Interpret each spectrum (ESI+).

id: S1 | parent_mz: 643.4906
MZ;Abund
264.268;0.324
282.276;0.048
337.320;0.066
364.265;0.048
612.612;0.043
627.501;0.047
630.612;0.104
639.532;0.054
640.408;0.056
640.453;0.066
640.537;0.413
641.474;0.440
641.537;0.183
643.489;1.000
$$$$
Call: Tentative composition C38H68NaO6+. This scan alone may not settle the call. Observed at 11.5 min.

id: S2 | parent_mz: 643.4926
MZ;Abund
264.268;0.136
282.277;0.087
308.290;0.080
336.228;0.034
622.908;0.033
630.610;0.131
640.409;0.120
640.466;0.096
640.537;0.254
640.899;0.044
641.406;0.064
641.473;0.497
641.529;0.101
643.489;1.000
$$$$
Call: Tentative composition C38H68NaO6+. This scan alone may not settle the call. Observed at 11.5 min.

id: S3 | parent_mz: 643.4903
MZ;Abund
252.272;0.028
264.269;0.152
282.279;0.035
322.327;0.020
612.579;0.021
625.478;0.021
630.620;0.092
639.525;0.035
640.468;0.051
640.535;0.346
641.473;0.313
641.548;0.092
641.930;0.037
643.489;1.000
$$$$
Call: Tentative composition C38H68NaO6+. This scan alone may not settle the call. Observed at 11.6 min.

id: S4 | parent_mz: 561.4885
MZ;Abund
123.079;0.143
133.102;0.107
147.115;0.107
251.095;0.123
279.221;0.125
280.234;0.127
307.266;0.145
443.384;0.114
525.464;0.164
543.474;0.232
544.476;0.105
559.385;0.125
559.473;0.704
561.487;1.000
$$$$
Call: Neutral losses: H2O to 543.474, 2 H2O to 525.464. Fragments with one fitting formula: 147.115 C11H15+. No confident formula. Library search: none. Observed at 11.7 min.

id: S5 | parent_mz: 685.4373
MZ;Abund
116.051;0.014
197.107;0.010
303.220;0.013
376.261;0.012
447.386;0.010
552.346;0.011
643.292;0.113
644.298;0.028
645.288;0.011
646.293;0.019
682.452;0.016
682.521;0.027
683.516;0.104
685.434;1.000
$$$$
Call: Tentative composition C42H63NaO4P+. Another ion of the same compound would help confirm this. Observed at 11.8 min.

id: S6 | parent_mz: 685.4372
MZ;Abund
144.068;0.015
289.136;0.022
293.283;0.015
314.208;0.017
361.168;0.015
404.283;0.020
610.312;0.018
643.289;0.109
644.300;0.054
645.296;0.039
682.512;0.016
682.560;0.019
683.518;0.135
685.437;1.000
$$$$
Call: No confident formula. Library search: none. Observed at 11.8 min.

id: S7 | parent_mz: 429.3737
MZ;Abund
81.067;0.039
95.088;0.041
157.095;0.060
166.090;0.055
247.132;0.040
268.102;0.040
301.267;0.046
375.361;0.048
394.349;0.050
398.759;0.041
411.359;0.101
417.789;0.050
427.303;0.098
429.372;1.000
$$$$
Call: No confident formula. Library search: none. Observed at 11.8 min.

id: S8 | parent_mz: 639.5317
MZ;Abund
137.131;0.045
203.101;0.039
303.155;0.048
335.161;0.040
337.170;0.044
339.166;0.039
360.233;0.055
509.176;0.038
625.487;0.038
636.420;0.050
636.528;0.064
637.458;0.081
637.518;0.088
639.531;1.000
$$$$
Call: Ion formula C40H72NaO4+; adduct and structure open. Another ion of the same compound would help confirm this. Observed at 11.8 min.

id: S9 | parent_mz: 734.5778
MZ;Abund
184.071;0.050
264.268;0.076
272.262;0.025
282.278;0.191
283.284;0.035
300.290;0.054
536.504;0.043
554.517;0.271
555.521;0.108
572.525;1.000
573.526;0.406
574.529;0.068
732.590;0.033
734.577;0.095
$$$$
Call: Ion formula C40H80NO10+; adduct and structure open. This scan alone may not settle the call. Observed at 11.8 min.

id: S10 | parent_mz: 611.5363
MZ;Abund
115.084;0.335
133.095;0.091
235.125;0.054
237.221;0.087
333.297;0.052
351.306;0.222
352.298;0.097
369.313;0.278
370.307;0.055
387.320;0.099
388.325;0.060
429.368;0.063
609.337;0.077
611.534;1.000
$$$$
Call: Ion formula C36H71N2O5+; adduct and structure open. This scan alone may not settle the call. Observed at 11.8 min.

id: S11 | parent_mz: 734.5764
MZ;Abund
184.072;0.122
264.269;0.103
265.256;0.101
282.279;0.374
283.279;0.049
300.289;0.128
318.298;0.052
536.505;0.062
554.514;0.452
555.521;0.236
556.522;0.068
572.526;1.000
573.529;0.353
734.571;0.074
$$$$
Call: Ion formula C40H80NO10+; adduct and structure open. This scan alone may not settle the call. Observed at 11.8 min.

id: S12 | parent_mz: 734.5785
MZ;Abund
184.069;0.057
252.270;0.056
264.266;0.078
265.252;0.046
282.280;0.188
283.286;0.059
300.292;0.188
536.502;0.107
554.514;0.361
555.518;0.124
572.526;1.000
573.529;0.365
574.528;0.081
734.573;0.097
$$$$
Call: Ion formula C40H80NO10+; adduct and structure open. This scan alone may not settle the call. Observed at 11.9 min.

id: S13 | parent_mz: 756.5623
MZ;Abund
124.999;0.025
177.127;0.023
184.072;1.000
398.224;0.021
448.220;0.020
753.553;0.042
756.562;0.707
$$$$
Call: Tentatively the lipid SM 36:5;O3 (C41H75N2O7P, [M+NH4]+). This scan alone may not settle the call. Confidence 0.65. Observed at 11.9 min.
Annotated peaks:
  184.072 C5H15NO4P+
  756.562 C41H79N3O7P+ (precursor)

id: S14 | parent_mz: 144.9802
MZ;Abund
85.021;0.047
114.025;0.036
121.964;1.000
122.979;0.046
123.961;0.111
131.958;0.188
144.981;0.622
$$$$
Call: Reads as inorganic or metal-containing ion. Confidence 0.80. Observed at 11.9 min.

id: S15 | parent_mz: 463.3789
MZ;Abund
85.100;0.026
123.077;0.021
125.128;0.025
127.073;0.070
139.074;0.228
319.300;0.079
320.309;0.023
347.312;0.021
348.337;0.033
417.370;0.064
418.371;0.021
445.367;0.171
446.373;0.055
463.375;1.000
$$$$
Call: Ion formula C29H51O4+; adduct and structure open. This scan alone may not settle the call. Observed at 11.9 min.

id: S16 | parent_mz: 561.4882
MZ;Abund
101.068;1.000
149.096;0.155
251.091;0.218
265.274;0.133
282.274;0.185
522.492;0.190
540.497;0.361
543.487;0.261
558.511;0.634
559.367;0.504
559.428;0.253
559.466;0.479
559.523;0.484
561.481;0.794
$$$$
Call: Tentative composition C36H65O4+. This scan alone may not settle the call. Some main peaks are unassigned, so the spectrum may be mixed. Observed at 11.9 min.

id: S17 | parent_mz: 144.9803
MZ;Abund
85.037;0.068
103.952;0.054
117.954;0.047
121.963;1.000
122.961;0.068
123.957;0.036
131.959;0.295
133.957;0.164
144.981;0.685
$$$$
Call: Reads as inorganic or metal-containing ion. Confidence 0.80. Observed at 11.9 min.

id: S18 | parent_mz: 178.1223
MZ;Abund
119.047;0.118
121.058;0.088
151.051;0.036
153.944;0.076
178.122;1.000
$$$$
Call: Tentative composition C11H16NO+. Observed at 11.9 min.

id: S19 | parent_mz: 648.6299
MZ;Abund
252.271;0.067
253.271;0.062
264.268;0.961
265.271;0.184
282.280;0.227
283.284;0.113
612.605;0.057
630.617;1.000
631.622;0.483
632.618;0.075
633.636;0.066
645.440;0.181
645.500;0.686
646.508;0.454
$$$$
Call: Ion formula C42H82NO3+; adduct and structure open. This scan alone may not settle the call. Observed at 11.9 min.

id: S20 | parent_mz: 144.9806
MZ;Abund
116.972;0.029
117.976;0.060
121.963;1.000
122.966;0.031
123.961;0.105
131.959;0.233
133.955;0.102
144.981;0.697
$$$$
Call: Reads as inorganic or metal-containing ion. Confidence 0.80. Observed at 11.9 min.

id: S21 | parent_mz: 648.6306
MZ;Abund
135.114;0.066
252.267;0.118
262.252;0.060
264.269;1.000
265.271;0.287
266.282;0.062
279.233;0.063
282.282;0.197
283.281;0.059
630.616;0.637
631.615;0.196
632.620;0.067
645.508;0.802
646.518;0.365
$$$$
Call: Ion formula C42H82NO3+; adduct and structure open. This scan alone may not settle the call. Observed at 11.9 min.

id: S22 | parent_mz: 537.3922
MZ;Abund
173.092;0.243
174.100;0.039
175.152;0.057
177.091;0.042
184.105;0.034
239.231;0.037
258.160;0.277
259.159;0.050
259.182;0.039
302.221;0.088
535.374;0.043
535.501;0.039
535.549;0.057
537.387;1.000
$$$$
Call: Tentative composition C35H53O4+. Observed at 12.0 min.

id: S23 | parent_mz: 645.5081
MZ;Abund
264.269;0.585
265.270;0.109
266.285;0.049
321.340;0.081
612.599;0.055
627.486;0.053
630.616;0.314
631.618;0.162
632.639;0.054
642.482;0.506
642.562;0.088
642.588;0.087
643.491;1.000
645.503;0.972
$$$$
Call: Tentative composition C40H69O6+. Observed at 12.0 min.

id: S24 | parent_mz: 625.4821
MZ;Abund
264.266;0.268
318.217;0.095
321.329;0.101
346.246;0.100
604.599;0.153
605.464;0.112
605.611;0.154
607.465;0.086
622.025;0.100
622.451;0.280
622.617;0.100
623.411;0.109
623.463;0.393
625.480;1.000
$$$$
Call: Tentative composition C40H65O5+. Observed at 12.0 min.

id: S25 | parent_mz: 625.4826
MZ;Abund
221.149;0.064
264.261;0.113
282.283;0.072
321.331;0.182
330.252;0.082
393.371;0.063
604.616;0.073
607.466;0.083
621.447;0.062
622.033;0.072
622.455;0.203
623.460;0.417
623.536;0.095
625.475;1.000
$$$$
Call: Tentative composition C40H65O5+. Observed at 12.0 min.

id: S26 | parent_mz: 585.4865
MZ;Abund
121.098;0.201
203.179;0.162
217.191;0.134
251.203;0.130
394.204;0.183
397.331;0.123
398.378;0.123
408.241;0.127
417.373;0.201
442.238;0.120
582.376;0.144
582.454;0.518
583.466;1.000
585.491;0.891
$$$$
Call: No confident formula. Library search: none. Observed at 12.0 min.

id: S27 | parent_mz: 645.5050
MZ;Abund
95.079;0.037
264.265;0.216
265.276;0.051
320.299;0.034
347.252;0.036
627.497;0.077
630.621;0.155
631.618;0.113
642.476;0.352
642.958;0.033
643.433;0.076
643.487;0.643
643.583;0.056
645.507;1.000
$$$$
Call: Formula candidates: C35H69N2O8+ (score 0.58, explains 40%). If right, neutral C35H68N2O8, [M+H]+. Assuming C35H69N2O8+: assigned ions: 347.252 C17H35N2O5+, 264.265 C18H34N+. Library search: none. Observed at 12.1 min.

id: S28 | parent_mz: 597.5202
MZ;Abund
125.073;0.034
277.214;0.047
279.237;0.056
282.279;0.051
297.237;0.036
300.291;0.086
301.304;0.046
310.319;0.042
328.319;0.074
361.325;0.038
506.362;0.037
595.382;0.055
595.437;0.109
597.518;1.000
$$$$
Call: Tentative composition C38H70NaO3+. Another ion of the same compound would help confirm this. Observed at 12.1 min.

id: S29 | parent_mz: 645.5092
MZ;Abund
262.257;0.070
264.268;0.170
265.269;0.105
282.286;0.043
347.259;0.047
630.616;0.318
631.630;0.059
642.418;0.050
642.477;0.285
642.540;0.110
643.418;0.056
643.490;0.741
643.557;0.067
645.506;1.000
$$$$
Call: Tentative composition C40H69O6+. Observed at 12.1 min.

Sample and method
Species: Mus musculus
Acquired on: maXis
Genotype: Iga knockout
Material: feces
Time: 11 months
Strain: C57Bl/6
Method: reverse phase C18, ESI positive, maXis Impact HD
Treatment: high-fat diet
Extract: ethanol-water (9:1)
Health: NASH, HCC, no IgA
Antibiotics: none
Dataset: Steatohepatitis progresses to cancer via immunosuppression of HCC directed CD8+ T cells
